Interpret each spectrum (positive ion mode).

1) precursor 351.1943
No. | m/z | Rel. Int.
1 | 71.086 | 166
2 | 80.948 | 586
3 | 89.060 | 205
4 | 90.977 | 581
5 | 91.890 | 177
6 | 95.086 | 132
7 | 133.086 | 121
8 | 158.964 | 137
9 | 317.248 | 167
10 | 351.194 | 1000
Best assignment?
Low-mass fragments fit 133.086 C6H13O3+, 95.086 C7H11+, 89.060 C4H9O2+, 71.086 C5H11+. Observed at 5.7 min.

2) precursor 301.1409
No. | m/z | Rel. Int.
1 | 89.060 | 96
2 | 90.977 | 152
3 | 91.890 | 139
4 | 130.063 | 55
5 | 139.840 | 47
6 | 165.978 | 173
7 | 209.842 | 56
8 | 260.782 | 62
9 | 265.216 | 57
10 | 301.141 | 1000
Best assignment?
Ion formula probably C16H22NaO4+. A better scan would help confirm this. Observed at 5.8 min.

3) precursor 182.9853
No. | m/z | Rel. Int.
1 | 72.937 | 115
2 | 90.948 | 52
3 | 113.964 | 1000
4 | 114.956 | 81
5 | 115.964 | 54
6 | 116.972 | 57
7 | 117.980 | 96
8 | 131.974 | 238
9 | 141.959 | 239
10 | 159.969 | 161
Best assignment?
Reads as inorganic or metal-containing ion. Observed at 5.8 min.

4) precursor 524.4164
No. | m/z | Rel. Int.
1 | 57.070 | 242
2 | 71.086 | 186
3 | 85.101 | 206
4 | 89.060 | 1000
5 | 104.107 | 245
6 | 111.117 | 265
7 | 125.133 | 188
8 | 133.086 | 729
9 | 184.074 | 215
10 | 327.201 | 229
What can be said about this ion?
Ion formula probably C27H58NO8+. A better scan would help confirm this. Observed at 5.8 min.
Peak assignments: 327.201 C14H31O8+; 184.074 C9H12O4+•; 125.133 C9H17+; 111.117 C8H15+; 85.101 C6H13+; 71.086 C5H11+; 57.070 C4H9+

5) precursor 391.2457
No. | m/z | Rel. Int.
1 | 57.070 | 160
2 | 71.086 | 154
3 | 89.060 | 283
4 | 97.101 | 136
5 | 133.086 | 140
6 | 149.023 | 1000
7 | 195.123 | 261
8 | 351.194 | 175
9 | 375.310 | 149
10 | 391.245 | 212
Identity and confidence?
Ion formula probably C21H36NaO5+. This ion alone may not settle the call. Observed at 5.9 min.
Peak assignments: 391.245 precursor; 195.123 C8H19O5+; 149.023 C8H5O3+; 97.101 C7H13+; 71.086 C5H11+; 57.070 C4H9+

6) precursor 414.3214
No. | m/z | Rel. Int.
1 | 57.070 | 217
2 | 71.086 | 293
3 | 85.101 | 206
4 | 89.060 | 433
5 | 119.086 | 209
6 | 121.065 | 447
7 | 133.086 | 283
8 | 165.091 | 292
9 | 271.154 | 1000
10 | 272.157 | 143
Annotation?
[M+NH4]+ of C23H40O5; a weak lead is nonoxynol 4, CCCCCCCCCc1ccc(OCCOCCOCCOCCO)cc1 or something close to it. Observed at 5.9 min.
Possible structures for C23H40O5 [M+NH4]+ (probability): CCCCCCC(C)(C)c1ccc(OCCOCCOCCOCCO)cc1 0.30; nonoxynol 4, CCCCCCCCCc1ccc(OCCOCCOCCOCCO)cc1 0.19; something else 0.51
Peak assignments: 271.154 C14H23O5+; 165.091 C10H13O2+; 121.065 C8H9O+; 119.086 C9H11+; 85.101 C6H13+; 71.086 C5H11+; 57.070 C4H9+

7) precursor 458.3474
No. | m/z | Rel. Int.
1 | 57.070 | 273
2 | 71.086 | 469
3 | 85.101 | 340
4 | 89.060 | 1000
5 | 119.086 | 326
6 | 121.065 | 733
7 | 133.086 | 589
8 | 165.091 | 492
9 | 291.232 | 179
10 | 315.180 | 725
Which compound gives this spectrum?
[M+NH4]+ of C25H44O6; a weak lead is CCCCCCCCCc1ccc(OCCOCCOCCOCCOCCO)cc1 or something close to it. Observed at 5.9 min.
Possible structures for C25H44O6 [M+NH4]+ (probability): CCCCCCCCCc1ccc(OCCOCCOCCOCCOCCO)cc1 0.17; CCCCCCC(C)(C)c1ccc(OCCOCCOCCOCCOCCO)cc1 0.13; something else 0.70
Peak assignments: 315.180 C16H27O6+; 165.091 C10H13O2+; 121.065 C8H9O+; 119.086 C9H11+; 85.101 C6H13+; 71.086 C5H11+; 57.070 C4H9+

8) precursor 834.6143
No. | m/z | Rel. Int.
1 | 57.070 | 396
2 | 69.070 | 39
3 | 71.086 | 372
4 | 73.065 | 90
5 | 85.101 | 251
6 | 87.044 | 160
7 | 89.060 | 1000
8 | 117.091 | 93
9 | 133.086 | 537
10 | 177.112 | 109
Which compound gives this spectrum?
Likely formula C41H84O15 ([M+NH4]+, ion C41H88NO15+). Observed at 5.9 min.
Possible structures for C41H84O15 [M+NH4]+ (probability): CCCCCCCCCCCCCOCCOCCOCCOCCOCCOCCOCCOCCOCCOCCOCCOCCOCCOCCO 0.28; CC(C)CCCCCCCCCCOCCOCCOCCOCCOCCOCCOCCOCCOCCOCCOCCOCCOCCOCCO 0.06; something else 0.66
Peak assignments: 177.112 C8H17O4+; 133.086 C6H13O3+; 117.091 C6H13O2+; 89.060 C4H9O2+; 87.044 C4H7O2+; 85.101 C6H13+; 73.065 C4H9O+; 71.086 C5H11+; 57.070 C4H9+

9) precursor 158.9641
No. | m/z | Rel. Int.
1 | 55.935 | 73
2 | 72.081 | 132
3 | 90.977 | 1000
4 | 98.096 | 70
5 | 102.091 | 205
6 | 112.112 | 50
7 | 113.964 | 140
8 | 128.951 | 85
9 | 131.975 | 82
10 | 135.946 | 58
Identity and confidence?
Reads as inorganic or metal-containing ion. A better scan would help confirm this. Observed at 5.9 min.

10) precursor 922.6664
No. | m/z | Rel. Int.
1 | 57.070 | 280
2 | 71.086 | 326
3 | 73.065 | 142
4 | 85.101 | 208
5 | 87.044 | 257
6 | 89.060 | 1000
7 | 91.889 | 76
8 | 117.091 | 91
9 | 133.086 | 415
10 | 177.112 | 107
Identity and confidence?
[M+NH4]+ of C45H92O17; a weak lead is CCCCCCCCCCCCCOCCOCCOCCOCCOCCOCCOCCOCCOCCOCCOCCOCCOCCOCCOCCOCCO or something close to it. Observed at 5.9 min.
Possible structures for C45H92O17 [M+NH4]+ (probability): CCCCCCCCCCCCCOCCOCCOCCOCCOCCOCCOCCOCCOCCOCCOCCOCCOCCOCCOCCOCCO 0.33; CC(C)CCCCCCCCCCOCCOCCOCCOCCOCCOCCOCCOCCOCCOCCOCCOCCOCCOCCOCCOCCO 0.09; something else 0.58
Peak assignments: 177.112 C8H17O4+; 133.086 C6H13O3+; 117.091 C6H13O2+; 89.060 C4H9O2+; 87.044 C4H7O2+; 85.101 C6H13+; 73.065 C4H9O+; 71.086 C5H11+; 57.070 C4H9+

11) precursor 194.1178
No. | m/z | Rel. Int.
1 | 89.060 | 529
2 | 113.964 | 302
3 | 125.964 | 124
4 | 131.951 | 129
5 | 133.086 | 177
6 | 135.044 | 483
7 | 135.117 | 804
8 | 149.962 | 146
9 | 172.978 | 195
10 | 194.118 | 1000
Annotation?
Ion formula probably C11H16NO2+. Observed at 5.9 min.
Possible structures (probability): (3-carboxyphenyl)methyl-trimethylazanium, C[N+](C)(C)Cc1cccc(C(=O)O)c1 as [M]+ 0.30; (4-carboxyphenyl)methyl-trimethylazanium, C[N+](C)(C)Cc1ccc(C(=O)O)cc1 as [M]+ 0.17; 1,3-Benzodioxolylbutanamine, CCC(N)Cc1ccc2c(c1)OCO2 as [M+H]+ 0.07; something else 0.46
Peak assignments: 194.118 precursor; 135.117 C10H15+ loss of CHNO2; 135.044 C8H7O2+ loss of C3H9N

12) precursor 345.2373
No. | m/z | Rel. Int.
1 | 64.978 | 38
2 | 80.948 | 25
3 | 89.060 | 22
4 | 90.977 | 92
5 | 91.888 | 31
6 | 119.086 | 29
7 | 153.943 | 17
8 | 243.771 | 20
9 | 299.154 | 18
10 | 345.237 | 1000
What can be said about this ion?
Low-mass fragments fit 119.086 C9H11+, 89.060 C4H9O2+. Observed at 5.9 min.

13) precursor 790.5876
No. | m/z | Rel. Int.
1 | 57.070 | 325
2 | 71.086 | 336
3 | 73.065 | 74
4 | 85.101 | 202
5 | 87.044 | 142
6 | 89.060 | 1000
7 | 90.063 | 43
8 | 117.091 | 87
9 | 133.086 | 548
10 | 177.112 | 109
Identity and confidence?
Likely formula C39H80O14 ([M+NH4]+, ion C39H84NO14+). Observed at 6.0 min.
Possible structures for C39H80O14 [M+NH4]+ (probability): CCCCCCCCCCCCCOCCOCCOCCOCCOCCOCCOCCOCCOCCOCCOCCOCCOCCO 0.26; CC(C)CCCCCCCCCCOCCOCCOCCOCCOCCOCCOCCOCCOCCOCCOCCOCCOCCO 0.05; something else 0.69
Peak assignments: 177.112 C8H17O4+; 133.086 C6H13O3+; 117.091 C6H13O2+; 89.060 C4H9O2+; 87.044 C4H7O2+; 85.101 C6H13+; 73.065 C4H9O+; 71.086 C5H11+; 57.070 C4H9+

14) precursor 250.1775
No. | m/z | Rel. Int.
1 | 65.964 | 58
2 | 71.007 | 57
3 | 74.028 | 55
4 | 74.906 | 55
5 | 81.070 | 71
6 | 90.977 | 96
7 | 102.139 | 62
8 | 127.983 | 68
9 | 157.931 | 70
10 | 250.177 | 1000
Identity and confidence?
The ion is C13H25NNaO2+. This ion alone may not settle the call. Observed at 6.0 min.

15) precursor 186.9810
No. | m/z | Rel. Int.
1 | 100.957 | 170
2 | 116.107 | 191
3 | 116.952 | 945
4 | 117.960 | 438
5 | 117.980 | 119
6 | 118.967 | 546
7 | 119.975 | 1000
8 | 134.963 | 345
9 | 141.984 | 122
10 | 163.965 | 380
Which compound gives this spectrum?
Reads as inorganic or metal-containing ion. Observed at 6.0 min.

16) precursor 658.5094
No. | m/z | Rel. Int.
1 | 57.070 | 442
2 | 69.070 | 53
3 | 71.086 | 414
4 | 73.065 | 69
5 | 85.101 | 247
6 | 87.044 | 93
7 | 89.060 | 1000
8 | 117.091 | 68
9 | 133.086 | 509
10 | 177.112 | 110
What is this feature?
[M+NH4]+ of C33H68O11; a weak lead is C13-Alcohol-10-ethoxylate, CCCCCCCCCCCCCOCCOCCOCCOCCOCCOCCOCCOCCOCCOCCO or something close to it. Observed at 6.0 min.
Possible structures for C33H68O11 [M+NH4]+ (probability): C13-Alcohol-10-ethoxylate, CCCCCCCCCCCCCOCCOCCOCCOCCOCCOCCOCCOCCOCCOCCO 0.38; CC(C)CCCCCCCCCCOCCOCCOCCOCCOCCOCCOCCOCCOCCOCCO 0.04; something else 0.58
Peak assignments: 177.112 C8H17O4+; 133.086 C6H13O3+; 117.091 C6H13O2+; 89.060 C4H9O2+; 87.044 C4H7O2+; 85.101 C6H13+; 73.065 C4H9O+; 71.086 C5H11+; 69.070 C5H9+; 57.070 C4H9+

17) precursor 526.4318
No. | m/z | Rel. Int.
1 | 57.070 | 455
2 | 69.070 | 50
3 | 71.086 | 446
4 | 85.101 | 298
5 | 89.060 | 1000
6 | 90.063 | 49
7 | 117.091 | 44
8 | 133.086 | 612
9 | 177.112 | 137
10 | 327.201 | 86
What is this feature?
[M+NH4]+ of C27H56O8; a weak lead is CCCCCCCCCCCCCOCCOCCOCCOCCOCCOCCOCCO or something close to it. Observed at 6.0 min.
Possible structures for C27H56O8 [M+NH4]+ (probability): CCCCCCCCCCCCCOCCOCCOCCOCCOCCOCCOCCO 0.69; CC(C)CCCCCCCCCCOCCOCCOCCOCCOCCOCCOCCO 0.04; something else 0.27
Peak assignments: 327.201 C14H31O8+; 117.091 C6H13O2+; 85.101 C6H13+; 71.086 C5H11+; 69.070 C5H9+; 57.070 C4H9+

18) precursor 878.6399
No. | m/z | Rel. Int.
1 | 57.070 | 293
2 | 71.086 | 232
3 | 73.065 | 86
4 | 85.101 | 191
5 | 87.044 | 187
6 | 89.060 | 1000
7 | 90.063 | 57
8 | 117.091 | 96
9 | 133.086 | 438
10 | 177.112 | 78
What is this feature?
[M+NH4]+ of C43H88O16; a weak lead is CCCCCCCCCCCCCOCCOCCOCCOCCOCCOCCOCCOCCOCCOCCOCCOCCOCCOCCOCCO or something close to it. Likely class: Organooxygen compounds. Observed at 6.0 min.
Possible structures for C43H88O16 [M+NH4]+ (probability): CCCCCCCCCCCCCOCCOCCOCCOCCOCCOCCOCCOCCOCCOCCOCCOCCOCCOCCOCCO 0.28; CC(C)CCCCCCCCCCOCCOCCOCCOCCOCCOCCOCCOCCOCCOCCOCCOCCOCCOCCOCCO 0.07; something else 0.65
Peak assignments: 177.112 C8H17O4+; 133.086 C6H13O3+; 117.091 C6H13O2+; 89.060 C4H9O2+; 87.044 C4H7O2+; 85.101 C6H13+; 73.065 C4H9O+; 71.086 C5H11+; 57.070 C4H9+

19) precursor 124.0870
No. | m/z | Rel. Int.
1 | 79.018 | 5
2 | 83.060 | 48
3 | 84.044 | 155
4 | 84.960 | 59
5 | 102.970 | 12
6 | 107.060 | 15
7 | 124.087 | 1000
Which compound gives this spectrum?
Ion formula probably C6H10N3+. Observed at 6.0 min.

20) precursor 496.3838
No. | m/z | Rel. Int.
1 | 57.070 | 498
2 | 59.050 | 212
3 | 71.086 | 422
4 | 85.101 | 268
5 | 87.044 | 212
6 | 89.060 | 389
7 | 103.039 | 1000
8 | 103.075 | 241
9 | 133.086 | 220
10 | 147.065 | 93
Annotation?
[M+NH4]+ of C25H50O8; a weak lead is CCCCCCCCCCCCCOCCOCCOCCOCCOCCOCC(=O)O or something close to it. Likely class: Carboxylic acids and derivatives. Observed at 6.1 min.
Possible structures for C25H50O8 [M+NH4]+ (probability): CCCCCCCCCCCCCOCCOCCOCCOCCOCCOCC(=O)O 0.59; something else 0.41
Peak assignments: 147.065 C6H11O4+; 133.086 C6H13O3+; 103.075 C5H11O2+; 103.039 C4H7O3+; 89.060 C4H9O2+; 87.044 C4H7O2+; 85.101 C6H13+; 71.086 C5H11+; 59.050 C3H7O+; 57.070 C4H9+

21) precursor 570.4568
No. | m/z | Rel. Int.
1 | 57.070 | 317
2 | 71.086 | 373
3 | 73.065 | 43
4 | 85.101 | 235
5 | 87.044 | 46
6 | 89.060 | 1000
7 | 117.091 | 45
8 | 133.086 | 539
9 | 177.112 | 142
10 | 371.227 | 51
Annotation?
[M+NH4]+ of C29H60O9; a weak lead is CCCCCCCCCCCCCOCCOCCOCCOCCOCCOCCOCCOCCO or something close to it. Observed at 6.1 min.
Possible structures for C29H60O9 [M+NH4]+ (probability): CCCCCCCCCCCCCOCCOCCOCCOCCOCCOCCOCCOCCO 0.41; CC(C)CCCCCCCCCCOCCOCCOCCOCCOCCOCCOCCOCCO 0.10; something else 0.49
Peak assignments: 371.227 C16H35O9+; 177.112 C8H17O4+; 133.086 C6H13O3+; 117.091 C6H13O2+; 89.060 C4H9O2+; 87.044 C4H7O2+; 85.101 C6H13+; 73.065 C4H9O+; 71.086 C5H11+; 57.070 C4H9+

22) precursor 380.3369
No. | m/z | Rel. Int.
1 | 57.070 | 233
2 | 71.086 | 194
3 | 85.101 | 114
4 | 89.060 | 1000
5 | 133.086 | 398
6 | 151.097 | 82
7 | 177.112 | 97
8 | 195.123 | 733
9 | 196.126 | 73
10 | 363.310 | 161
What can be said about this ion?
[M+NH4]+ of C20H42O5; a weak lead is 3,6,9,12-Tetraoxatetracosan-1-ol, CCCCCCCCCCCCOCCOCCOCCOCCO or something close to it. Observed at 6.1 min.
Possible structures for C20H42O5 [M+NH4]+ (probability): 3,6,9,12-Tetraoxatetracosan-1-ol, CCCCCCCCCCCCOCCOCCOCCOCCO 0.68; 2-[2-[2-(2-dodecan-2-yloxyethoxy)ethoxy]ethoxy]ethanol, CCCCCCCCCCC(C)OCCOCCOCCOCCO 0.09; 2-[2-[2-(2-dodecan-3-yloxyethoxy)ethoxy]ethoxy]ethanol, CCCCCCCCCC(CC)OCCOCCOCCOCCO 0.06; something else 0.17
Peak assignments: 363.310 C20H43O5+ loss of NH3; 195.123 C8H19O5+; 151.097 C6H15O4+; 85.101 C6H13+; 71.086 C5H11+; 57.070 C4H9+

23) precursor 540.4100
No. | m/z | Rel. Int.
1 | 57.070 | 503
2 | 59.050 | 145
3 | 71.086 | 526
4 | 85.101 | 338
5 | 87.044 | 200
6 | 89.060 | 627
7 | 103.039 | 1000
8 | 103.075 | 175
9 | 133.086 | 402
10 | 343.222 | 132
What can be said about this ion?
[M+NH4]+ of C27H54O9; a weak lead is CCCCCCCCCCCCCOCCOCCOCCOCCOCCOCCOCC(=O)O or something close to it. Observed at 6.1 min.
Possible structures for C27H54O9 [M+NH4]+ (probability): CCCCCCCCCCCCCOCCOCCOCCOCCOCCOCCOCC(=O)O 0.65; something else 0.35
Peak assignments: 133.086 C6H13O3+; 103.075 C5H11O2+; 103.039 C4H7O3+; 89.060 C4H9O2+; 87.044 C4H7O2+; 85.101 C6H13+; 71.086 C5H11+; 59.050 C3H7O+; 57.070 C4H9+

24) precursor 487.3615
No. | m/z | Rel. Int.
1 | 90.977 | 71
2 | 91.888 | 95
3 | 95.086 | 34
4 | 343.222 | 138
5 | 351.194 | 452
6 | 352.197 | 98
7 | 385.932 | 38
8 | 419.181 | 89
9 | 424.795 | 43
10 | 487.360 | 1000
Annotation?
Ion formula probably C25H52NaO7+. This ion alone may not settle the call. Observed at 6.1 min.

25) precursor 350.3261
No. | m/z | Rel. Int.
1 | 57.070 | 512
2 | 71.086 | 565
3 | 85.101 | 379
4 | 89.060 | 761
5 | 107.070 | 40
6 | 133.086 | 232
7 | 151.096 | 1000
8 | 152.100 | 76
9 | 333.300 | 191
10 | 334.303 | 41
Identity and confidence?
[M+NH4]+ of C19H40O4; a weak lead is 2-[2-(2-tridecoxyethoxy)ethoxy]ethanol, CCCCCCCCCCCCCOCCOCCOCCO or something close to it. Likely class: Organooxygen compounds. Observed at 6.1 min.
Possible structures for C19H40O4 [M+NH4]+ (probability): 2-[2-(2-tridecoxyethoxy)ethoxy]ethanol, CCCCCCCCCCCCCOCCOCCOCCO 0.59; 2-[2-[2-(11-methyldodecoxy)ethoxy]ethoxy]ethanol, CC(C)CCCCCCCCCCOCCOCCOCCO 0.07; something else 0.34
Peak assignments: 333.300 C19H41O4+ loss of NH3; 151.096 C6H15O4+; 107.070 C4H11O3+; 85.101 C6H13+; 71.086 C5H11+; 57.070 C4H9+

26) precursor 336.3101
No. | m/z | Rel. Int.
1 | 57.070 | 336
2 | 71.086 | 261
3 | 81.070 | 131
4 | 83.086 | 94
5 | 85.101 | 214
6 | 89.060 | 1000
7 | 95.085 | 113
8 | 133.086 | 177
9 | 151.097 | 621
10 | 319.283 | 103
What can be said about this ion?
[M+NH4]+ of C18H38O4; probably Triethylene Glycol Monododecyl Ether, CCCCCCCCCCCCOCCOCCOCCO or a near isomer. Observed at 6.1 min.
Possible structures for C18H38O4 [M+NH4]+ (probability): Triethylene Glycol Monododecyl Ether, CCCCCCCCCCCCOCCOCCOCCO 0.76; 2-[2-[2-(10-methylundecoxy)ethoxy]ethoxy]ethanol, CC(C)CCCCCCCCCOCCOCCOCCO 0.03; something else 0.21
Peak assignments: 319.283 C18H39O4+ loss of NH3; 151.097 C6H15O4+; 95.085 C7H11+; 85.101 C6H13+; 83.086 C6H11+; 81.070 C6H9+; 71.086 C5H11+; 57.070 C4H9+

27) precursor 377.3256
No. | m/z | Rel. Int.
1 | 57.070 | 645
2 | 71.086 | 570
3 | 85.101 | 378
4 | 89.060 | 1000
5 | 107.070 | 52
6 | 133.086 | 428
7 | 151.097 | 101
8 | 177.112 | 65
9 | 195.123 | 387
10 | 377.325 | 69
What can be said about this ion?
[M+H]+ of C21H44O5; a weak lead is 2-[2-[2-(2-tridecoxyethoxy)ethoxy]ethoxy]ethanol, CCCCCCCCCCCCCOCCOCCOCCOCCO or something close to it. Likely class: Organooxygen compounds. Observed at 6.1 min.
Possible structures for C21H44O5 [M+H]+ (probability): 2-[2-[2-(2-tridecoxyethoxy)ethoxy]ethoxy]ethanol, CCCCCCCCCCCCCOCCOCCOCCOCCO 0.58; something else 0.42
Peak assignments: 377.325 precursor; 195.123 C8H19O5+; 151.097 C6H15O4+; 107.070 C4H11O3+; 85.101 C6H13+; 71.086 C5H11+; 57.070 C4H9+

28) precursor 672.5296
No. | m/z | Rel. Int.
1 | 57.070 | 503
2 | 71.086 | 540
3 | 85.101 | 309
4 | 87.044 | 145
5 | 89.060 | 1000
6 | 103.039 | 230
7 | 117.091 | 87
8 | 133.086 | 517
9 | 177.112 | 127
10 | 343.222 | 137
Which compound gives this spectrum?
Low-mass fragments fit 133.086 C6H13O3+, 117.091 C6H13O2+, 103.039 C4H7O3+, 89.060 C4H9O2+, 87.044 C4H7O2+, 85.101 C6H13+, 71.086 C5H11+, 57.070 C4H9+. Observed at 6.1 min.

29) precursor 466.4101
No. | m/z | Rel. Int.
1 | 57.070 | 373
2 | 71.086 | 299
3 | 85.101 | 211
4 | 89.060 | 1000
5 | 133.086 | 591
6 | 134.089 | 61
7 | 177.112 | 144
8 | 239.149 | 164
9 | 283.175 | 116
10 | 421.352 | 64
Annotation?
[M+NH4]+ of C25H52O6; a weak lead is CCCCCCCCCCCCCCCOCCOCCOCCOCCOCCO or something close to it. Likely class: Organooxygen compounds. Observed at 6.2 min.
Possible structures for C25H52O6 [M+NH4]+ (probability): CCCCCCCCCCCCCCCOCCOCCOCCOCCOCCO 0.56; something else 0.44
Peak assignments: 421.352 C23H49O6+ loss of C2H7N; 239.149 C10H23O6+; 85.101 C6H13+; 71.086 C5H11+; 57.070 C4H9+

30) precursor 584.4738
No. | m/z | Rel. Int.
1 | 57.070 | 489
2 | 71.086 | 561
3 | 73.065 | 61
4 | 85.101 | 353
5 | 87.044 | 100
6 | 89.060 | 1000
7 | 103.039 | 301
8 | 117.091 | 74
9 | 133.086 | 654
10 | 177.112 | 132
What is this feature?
[M+NH4]+ of C30H62O9; a weak lead is CCCCCCCCCCCCCCOCCOCCOCCOCCOCCOCCOCCOCCO or something close to it. Likely class: Organooxygen compounds. Observed at 6.2 min.
Possible structures for C30H62O9 [M+NH4]+ (probability): CCCCCCCCCCCCCCOCCOCCOCCOCCOCCOCCOCCOCCO 0.51; something else 0.49
Peak assignments: 177.112 C8H17O4+; 133.086 C6H13O3+; 117.091 C6H13O2+; 103.039 C4H7O3+; 89.060 C4H9O2+; 87.044 C4H7O2+; 85.101 C6H13+; 73.065 C4H9O+; 71.086 C5H11+; 57.070 C4H9+

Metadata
Organism or sample type: Homo sapiens
Mass spectrometer: Q Exactive
Material: stool
Clinical group: schizophrenia
Method: positive mode, Q Exactive
Dataset: Schizophrenia and aging study
Repository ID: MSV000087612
